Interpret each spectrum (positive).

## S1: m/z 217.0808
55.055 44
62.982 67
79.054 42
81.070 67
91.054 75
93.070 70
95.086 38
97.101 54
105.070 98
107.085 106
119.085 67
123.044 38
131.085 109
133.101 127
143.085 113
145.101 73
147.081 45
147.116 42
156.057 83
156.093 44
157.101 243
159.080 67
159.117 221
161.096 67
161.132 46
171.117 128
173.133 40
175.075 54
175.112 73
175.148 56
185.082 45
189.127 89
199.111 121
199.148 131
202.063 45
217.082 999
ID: Low-mass fragments fit 157.101 C12H13+, 143.085 C11H11+, 131.085 C10H11+, 105.070 C8H9+, 91.054 C7H7+, 79.054 C6H7+, 55.055 C4H7+. Possible markers: 91.054 (benzyl or tropylium). No confident formula. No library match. Eluted at 4.0 min.

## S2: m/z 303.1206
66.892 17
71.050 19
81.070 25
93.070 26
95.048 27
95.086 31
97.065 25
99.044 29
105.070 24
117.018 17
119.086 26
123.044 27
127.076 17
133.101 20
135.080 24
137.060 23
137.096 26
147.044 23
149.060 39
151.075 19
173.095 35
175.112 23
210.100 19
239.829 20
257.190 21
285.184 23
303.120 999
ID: Best ion formula, uncertain: C15H20NaO5+. Eluted at 4.1 min.
Assigned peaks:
  m/z 71.050 C4H7O+
  m/z 81.070 C6H9+
  m/z 93.070 C7H9+
  m/z 95.048 C6H7O+
  m/z 95.086 C7H11+
  m/z 97.065 C6H9O+
  m/z 99.044 C5H7O2+
  m/z 105.070 C8H9+
  m/z 117.018 C4H5O4+
  m/z 119.086 C9H11+
  m/z 123.044 C7H7O2+
  m/z 127.076 C7H11O2+
  m/z 133.101 C10H13+
  m/z 135.080 C9H11O+
  m/z 137.060 C8H9O2+
  m/z 137.096 C9H13O+
  m/z 147.044 C9H7O2+
  m/z 149.060 C9H9O2+
  m/z 151.075 C9H11O2+
  m/z 173.095 C12H13O+
  m/z 175.112 C12H15O+
  m/z 303.120 precursor

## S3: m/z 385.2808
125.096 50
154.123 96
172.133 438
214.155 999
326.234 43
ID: Low-mass fragments fit 172.133 C9H18NO2+, 154.123 C9H16NO+. Tentative formulas, best first: C19H37N4O4+ (score 0.44, explains 77%). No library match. Eluted at 4.0 min.

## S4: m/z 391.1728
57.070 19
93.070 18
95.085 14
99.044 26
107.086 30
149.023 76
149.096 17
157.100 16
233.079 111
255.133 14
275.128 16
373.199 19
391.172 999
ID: Low-mass fragments fit 149.096 C10H13O+, 107.086 C8H11+, 99.044 C5H7O2+, 95.085 C7H11+, 93.070 C7H9+, 57.070 C4H9+. Tentative formulas, best first: C19H28NaO7+ (score 0.50, explains 81%). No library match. Eluted at 4.1 min.

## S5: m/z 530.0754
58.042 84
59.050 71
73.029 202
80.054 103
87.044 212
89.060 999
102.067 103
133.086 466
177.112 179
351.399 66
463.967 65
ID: Low-mass fragments fit 133.086 C6H13O3+, 89.060 C4H9O2+, 87.044 C4H7O2+, 73.029 C3H5O2+. Possible markers: 133.086 (polyethylene glycol unit), 89.060 (polyethylene glycol unit). Tentative formulas, best first: C18H21NNaO16+ (score 0.27, explains 77%); C20H20NO16+ (score 0.09, explains 77%). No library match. Eluted at 4.2 min.

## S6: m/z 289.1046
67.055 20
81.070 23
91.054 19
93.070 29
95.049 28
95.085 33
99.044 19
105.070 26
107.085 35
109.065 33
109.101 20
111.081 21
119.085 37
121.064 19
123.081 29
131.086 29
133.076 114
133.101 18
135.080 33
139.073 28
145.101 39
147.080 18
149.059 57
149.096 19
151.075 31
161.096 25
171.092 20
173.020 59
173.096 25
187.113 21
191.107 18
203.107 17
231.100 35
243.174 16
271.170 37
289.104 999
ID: C14H18NaO5+; most likely C14H18O5 as [M+Na]+. No structure assigned. Eluted at 4.0 min.
Assigned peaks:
  m/z 67.055 C5H7+
  m/z 81.070 C6H9+
  m/z 91.054 C7H7+
  m/z 93.070 C7H9+
  m/z 95.049 C6H7O+
  m/z 95.085 C7H11+
  m/z 99.044 C5H7O2+
  m/z 105.070 C8H9+
  m/z 107.085 C8H11+
  m/z 109.065 C7H9O+
  m/z 109.101 C8H13+
  m/z 111.081 C7H11O+
  m/z 119.085 C9H11+
  m/z 121.064 C8H9O+
  m/z 123.081 C8H11O+
  m/z 131.086 C10H11+
  m/z 133.101 C10H13+
  m/z 139.073 C6H12NaO2+
  m/z 145.101 C11H13+
  m/z 147.080 C10H11O+
  m/z 149.059 C9H9O2+
  m/z 149.096 C10H13O+
  m/z 151.075 C9H11O2+
  m/z 161.096 C11H13O+
  m/z 173.020 C8H6NaO3+
  m/z 173.096 C12H13O+
  m/z 191.107 C12H15O2+ loss of C2H3NaO3
  m/z 203.107 C13H15O2+ loss of CH3NaO3
  m/z 289.104 precursor

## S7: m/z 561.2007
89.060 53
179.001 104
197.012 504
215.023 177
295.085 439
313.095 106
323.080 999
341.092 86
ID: Low-mass fragments fit 89.060 C4H9O2+. Tentative formulas, best first: C26H33N4O8S+ (score 0.10, explains 92%). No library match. Eluted at 4.3 min.

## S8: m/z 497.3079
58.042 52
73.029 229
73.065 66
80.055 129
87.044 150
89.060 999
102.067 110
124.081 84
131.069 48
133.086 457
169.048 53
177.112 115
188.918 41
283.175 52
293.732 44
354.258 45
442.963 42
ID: Low-mass fragments fit 133.086 C6H13O3+, 89.060 C4H9O2+, 87.044 C4H7O2+, 73.065 C4H9O+, 73.029 C3H5O2+. Possible markers: 133.086 (polyethylene glycol unit), 89.060 (polyethylene glycol unit). Tentative formulas, best first: C25H46NaO8+ (score 0.44, explains 61%). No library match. Eluted at 4.1 min.

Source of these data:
Acquired on: Q Exactive
Method: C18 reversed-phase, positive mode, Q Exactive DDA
Run type: blank
Study: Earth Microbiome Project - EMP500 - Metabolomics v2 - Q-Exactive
Tags: Earth Microbiome Project, Sequencing, Soil, Sediment, Animal, Water
